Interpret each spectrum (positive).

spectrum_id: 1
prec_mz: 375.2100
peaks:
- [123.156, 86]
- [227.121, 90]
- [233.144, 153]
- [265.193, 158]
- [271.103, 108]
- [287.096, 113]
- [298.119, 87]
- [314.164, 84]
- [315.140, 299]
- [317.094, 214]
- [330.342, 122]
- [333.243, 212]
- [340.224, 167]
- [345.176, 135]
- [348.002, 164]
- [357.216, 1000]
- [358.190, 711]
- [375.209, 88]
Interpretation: Best ion formula, uncertain: C20H32NaO5+. A better scan would help confirm this. Some main peaks are unassigned, so the spectrum may be mixed. Observed at 87 s.

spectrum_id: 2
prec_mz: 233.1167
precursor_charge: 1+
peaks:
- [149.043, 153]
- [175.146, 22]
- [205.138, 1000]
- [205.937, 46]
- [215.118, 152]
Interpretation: Composition C14H17O3+; not identified further. A better scan would help confirm this. Some main peaks are unassigned, so the spectrum may be mixed. Observed at 250 s.

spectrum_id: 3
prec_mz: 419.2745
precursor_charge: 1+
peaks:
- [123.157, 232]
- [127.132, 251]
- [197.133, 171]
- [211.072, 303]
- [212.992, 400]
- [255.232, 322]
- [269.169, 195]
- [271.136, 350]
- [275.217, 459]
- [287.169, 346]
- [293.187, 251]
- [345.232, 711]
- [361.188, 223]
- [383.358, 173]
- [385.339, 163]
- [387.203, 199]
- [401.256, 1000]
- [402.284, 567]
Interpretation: Unknown. Observed at 273 s.

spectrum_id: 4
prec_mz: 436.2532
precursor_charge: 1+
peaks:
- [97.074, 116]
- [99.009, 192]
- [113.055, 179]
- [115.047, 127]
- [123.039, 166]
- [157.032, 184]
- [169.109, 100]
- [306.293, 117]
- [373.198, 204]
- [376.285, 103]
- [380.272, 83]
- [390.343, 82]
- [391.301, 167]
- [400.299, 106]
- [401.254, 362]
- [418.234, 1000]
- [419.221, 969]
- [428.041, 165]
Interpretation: Best ion formula, uncertain: C20H38NO9+. A better scan would help confirm this. Some main peaks are unassigned, so the spectrum may be mixed. Observed at 184 s.

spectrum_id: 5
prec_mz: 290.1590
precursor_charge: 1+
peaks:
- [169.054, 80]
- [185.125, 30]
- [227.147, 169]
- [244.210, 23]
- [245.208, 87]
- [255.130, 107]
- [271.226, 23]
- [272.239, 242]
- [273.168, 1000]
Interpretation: Composition C13H24NO6+; not identified further. A better scan would help confirm this. Some main peaks are unassigned, so the spectrum may be mixed. Observed at 164 s.

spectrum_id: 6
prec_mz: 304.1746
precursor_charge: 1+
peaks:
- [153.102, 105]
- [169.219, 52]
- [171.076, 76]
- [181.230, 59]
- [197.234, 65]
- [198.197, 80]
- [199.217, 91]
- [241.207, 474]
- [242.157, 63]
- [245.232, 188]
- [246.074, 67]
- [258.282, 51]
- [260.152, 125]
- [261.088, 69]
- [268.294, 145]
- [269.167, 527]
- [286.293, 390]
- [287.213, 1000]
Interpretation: Small ions: 153.102 C8H13N2O+. Observed at 125 s.

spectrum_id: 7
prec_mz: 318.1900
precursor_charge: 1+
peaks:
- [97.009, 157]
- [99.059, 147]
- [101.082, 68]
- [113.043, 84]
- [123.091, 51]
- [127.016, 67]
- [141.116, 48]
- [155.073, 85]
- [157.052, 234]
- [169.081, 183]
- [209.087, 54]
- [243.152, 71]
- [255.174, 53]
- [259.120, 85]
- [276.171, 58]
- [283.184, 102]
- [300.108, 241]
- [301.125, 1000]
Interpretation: Composition C15H28NO6+; not identified further. A better scan would help confirm this. Some main peaks are unassigned, so the spectrum may be mixed. Observed at 142 s.

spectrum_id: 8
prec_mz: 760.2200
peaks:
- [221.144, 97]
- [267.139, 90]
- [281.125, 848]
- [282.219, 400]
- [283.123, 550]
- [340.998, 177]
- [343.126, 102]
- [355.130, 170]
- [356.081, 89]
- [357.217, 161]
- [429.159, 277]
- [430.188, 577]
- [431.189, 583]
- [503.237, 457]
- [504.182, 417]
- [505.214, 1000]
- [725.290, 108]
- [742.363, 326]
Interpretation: Reads as siloxane background ion. A better scan would help confirm this. Estimated probability 0.93. Observed at 97 s.

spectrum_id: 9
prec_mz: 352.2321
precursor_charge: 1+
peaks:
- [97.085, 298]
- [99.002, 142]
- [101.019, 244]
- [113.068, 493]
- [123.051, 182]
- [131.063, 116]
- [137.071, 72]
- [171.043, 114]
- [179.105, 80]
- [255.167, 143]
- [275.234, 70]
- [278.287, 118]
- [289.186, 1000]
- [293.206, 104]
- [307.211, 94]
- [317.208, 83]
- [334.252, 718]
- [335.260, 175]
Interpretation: Composition C16H34NO7+; not identified further. A better scan would help confirm this. Observed at 264 s.

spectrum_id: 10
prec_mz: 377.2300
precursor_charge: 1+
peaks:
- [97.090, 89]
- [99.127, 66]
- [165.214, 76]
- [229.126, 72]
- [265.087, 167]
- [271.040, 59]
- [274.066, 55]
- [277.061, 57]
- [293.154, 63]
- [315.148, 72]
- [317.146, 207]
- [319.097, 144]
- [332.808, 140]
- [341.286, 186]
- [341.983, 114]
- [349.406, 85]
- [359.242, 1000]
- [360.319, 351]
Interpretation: Best ion formula, uncertain: C20H34NaO5+. A better scan would help confirm this. Some main peaks are unassigned, so the spectrum may be mixed. Observed at 86 s.

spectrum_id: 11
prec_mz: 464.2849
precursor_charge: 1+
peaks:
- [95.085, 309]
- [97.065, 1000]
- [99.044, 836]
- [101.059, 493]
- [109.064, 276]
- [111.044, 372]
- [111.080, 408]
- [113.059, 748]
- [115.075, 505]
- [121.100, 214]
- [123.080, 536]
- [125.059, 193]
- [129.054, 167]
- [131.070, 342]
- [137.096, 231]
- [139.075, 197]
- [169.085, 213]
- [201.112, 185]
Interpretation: C22H42NO9+; most likely C22H38O9 as [M+NH4]+. No structure assigned. Estimated probability 0.71. Observed at 176 s.
Peaks:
  95.085: C7H11+
  97.065: C6H9O+
  99.044: C5H7O2+
  101.059: C5H9O2+
  109.064: C7H9O+
  111.044: C6H7O2+
  111.080: C7H11O+
  113.059: C6H9O2+
  115.075: C6H11O2+
  121.100: C9H13+
  123.080: C8H11O+
  125.059: C7H9O2+
  129.054: C6H9O3+
  131.070: C6H11O3+
  137.096: C9H13O+
  139.075: C8H11O2+
  169.085: C9H13O3+
  201.112: C10H17O4+

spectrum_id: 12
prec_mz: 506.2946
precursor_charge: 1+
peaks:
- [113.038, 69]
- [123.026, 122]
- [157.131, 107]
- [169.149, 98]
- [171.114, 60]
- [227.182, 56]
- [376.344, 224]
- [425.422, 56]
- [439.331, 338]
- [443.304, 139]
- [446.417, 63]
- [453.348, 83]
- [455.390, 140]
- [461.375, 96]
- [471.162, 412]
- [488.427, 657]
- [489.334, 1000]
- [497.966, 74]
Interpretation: Small ions: 113.038 C9H5+. Observed at 186 s.

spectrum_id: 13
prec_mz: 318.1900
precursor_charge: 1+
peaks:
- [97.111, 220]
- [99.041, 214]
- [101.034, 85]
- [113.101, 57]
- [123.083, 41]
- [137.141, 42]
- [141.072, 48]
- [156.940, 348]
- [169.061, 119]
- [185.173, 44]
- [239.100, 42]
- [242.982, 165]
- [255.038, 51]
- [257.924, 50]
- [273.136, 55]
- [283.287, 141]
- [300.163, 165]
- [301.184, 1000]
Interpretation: Composition C15H28NO6+; not identified further. A better scan would help confirm this. Some main peaks are unassigned, so the spectrum may be mixed. Observed at 78 s.

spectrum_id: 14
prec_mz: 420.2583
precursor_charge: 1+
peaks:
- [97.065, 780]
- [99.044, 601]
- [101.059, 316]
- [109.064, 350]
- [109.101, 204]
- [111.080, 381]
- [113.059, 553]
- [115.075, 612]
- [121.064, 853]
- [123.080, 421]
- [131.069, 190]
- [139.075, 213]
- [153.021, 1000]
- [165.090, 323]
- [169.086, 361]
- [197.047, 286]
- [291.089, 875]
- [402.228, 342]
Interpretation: Best ion formula, uncertain: C20H38NO8+. Estimated probability 0.76. Observed at 173 s.
Peaks:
  97.065: C6H9O+
  99.044: C5H7O2+
  101.059: C5H9O2+
  109.064: C7H9O+
  109.101: C8H13+
  111.080: C7H11O+
  113.059: C6H9O2+
  115.075: C6H11O2+
  121.064: C8H9O+
  123.080: C8H11O+
  131.069: C6H11O3+
  139.075: C8H11O2+
  165.090: C10H13O2+
  169.086: C9H13O3+

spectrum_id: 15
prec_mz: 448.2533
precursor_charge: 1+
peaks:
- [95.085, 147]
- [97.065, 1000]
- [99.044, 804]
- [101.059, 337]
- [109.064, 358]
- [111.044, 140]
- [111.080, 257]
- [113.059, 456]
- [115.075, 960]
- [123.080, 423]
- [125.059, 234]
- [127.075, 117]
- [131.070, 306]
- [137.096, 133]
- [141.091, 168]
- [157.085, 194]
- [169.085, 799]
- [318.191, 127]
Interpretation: Best ion formula, uncertain: C21H38NO9+. Estimated probability 0.59. Observed at 182 s.
Peaks:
  95.085: C7H11+
  97.065: C6H9O+
  99.044: C5H7O2+
  101.059: C5H9O2+
  109.064: C7H9O+
  111.044: C6H7O2+
  111.080: C7H11O+
  113.059: C6H9O2+
  115.075: C6H11O2+
  123.080: C8H11O+
  125.059: C7H9O2+
  127.075: C7H11O2+
  131.070: C6H11O3+
  137.096: C9H13O+
  141.091: C8H13O2+
  157.085: C8H13O3+
  169.085: C9H13O3+
  318.191: C15H28NO6+

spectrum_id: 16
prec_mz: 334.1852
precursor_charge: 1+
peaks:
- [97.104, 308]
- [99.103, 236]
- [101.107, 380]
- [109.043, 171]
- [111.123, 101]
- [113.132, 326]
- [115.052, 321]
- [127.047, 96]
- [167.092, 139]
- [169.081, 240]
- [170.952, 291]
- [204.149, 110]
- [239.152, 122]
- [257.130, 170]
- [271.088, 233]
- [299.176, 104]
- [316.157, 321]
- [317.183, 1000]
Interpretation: Small ions: 113.132 C8H17+, 101.107 C5H13N2+. Observed at 75 s.

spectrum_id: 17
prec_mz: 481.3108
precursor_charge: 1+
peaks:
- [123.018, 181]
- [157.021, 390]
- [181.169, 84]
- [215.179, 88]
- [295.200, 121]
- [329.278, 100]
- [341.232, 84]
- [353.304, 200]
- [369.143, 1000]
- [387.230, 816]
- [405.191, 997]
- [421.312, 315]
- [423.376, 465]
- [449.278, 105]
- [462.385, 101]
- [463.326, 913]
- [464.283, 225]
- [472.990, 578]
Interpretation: Precursor loses NH3 to 464.283. Small ions: 123.018 C5H3N2O2+. Observed at 252 s.

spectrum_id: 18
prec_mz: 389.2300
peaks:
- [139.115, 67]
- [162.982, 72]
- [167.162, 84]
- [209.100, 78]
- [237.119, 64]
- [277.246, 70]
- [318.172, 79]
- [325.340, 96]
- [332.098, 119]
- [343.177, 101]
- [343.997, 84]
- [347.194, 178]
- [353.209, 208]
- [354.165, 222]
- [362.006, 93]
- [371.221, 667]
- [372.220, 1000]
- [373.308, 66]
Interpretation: Precursor loses H2O to 371.221, 2 H2O to 353.209. Observed at 93 s.

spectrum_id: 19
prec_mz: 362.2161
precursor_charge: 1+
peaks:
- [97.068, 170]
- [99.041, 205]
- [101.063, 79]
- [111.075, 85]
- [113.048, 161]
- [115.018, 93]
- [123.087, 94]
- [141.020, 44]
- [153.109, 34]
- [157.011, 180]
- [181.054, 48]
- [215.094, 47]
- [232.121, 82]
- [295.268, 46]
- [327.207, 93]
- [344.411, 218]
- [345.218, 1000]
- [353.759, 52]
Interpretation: Composition C17H32NO7+; not identified further. A better scan would help confirm this. Observed at 188 s.

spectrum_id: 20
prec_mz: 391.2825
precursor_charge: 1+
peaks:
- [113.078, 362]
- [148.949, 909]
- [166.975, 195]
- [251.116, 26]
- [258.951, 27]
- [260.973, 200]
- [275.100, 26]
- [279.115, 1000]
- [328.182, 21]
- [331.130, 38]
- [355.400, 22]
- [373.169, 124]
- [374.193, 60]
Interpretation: Best ion formula, uncertain: C24H39O4+. A better scan would help confirm this. Some main peaks are unassigned, so the spectrum may be mixed. Observed at 5 s.

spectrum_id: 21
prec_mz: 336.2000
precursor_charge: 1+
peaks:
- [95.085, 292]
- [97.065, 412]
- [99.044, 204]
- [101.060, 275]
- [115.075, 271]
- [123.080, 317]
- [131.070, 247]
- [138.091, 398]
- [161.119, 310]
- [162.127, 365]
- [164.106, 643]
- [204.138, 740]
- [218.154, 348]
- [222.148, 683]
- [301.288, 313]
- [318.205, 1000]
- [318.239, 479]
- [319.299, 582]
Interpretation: Best ion formula, uncertain: C15H30NO7+. This spectrum alone may not be enough to confirm it. Estimated probability 0.76. Observed at 180 s.
Peaks:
  95.085: C7H11+
  97.065: C6H9O+
  99.044: C5H7O2+
  101.060: C5H9O2+
  115.075: C6H11O2+
  123.080: C8H11O+
  131.070: C6H11O3+
  161.119: C11H15N+•
  162.127: C11H16N+
  164.106: C10H14NO+
  204.138: C13H18NO+
  218.154: C14H20NO+
  222.148: C13H20NO2+

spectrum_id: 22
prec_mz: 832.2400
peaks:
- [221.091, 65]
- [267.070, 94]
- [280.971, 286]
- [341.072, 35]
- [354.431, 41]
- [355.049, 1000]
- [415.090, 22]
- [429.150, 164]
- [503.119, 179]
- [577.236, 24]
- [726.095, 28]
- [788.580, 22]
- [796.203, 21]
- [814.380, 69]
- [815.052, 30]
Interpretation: Reads as siloxane background ion. A better scan would help confirm this. Estimated probability 0.91. Observed at 52 s.

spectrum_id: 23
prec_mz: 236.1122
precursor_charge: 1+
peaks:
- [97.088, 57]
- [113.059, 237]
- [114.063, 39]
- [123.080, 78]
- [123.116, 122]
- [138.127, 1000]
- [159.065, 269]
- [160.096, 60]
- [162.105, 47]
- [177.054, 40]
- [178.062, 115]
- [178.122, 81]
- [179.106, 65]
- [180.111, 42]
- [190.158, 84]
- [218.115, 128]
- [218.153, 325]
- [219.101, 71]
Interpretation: Unassigned. Observed at 264 s.

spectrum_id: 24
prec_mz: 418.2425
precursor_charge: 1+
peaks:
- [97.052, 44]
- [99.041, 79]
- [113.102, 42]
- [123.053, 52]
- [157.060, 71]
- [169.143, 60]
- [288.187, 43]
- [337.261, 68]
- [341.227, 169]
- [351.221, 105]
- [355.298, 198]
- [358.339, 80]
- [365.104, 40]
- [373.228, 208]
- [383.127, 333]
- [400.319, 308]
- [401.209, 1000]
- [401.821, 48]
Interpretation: Best ion formula, uncertain: C20H36NO8+. A better scan would help confirm this. Some main peaks are unassigned, so the spectrum may be mixed. Observed at 185 s.

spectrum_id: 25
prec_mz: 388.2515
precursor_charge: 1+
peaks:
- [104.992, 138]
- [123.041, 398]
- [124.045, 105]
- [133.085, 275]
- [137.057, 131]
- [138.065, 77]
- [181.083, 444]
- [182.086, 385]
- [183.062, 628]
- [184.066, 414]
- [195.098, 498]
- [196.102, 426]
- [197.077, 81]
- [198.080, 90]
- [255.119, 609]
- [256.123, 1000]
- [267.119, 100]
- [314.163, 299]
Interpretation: Best ion formula, uncertain: C16H38NO9+. Some main peaks are unassigned, so the spectrum may be mixed. Observed at 190 s.

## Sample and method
Source: Homo sapiens
Mass spectrometer: LTQ Orbitrap Velos
Study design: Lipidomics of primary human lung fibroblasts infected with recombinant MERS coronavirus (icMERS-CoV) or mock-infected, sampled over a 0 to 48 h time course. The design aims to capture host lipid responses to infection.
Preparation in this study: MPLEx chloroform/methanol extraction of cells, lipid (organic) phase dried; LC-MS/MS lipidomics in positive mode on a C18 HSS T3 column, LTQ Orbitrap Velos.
Sample: material: primary lung fibroblasts; time: 0 h; method: lipidomics LC-MS/MS, HSST3 column, positive mode; treatment: icMERS-CoV infection
Data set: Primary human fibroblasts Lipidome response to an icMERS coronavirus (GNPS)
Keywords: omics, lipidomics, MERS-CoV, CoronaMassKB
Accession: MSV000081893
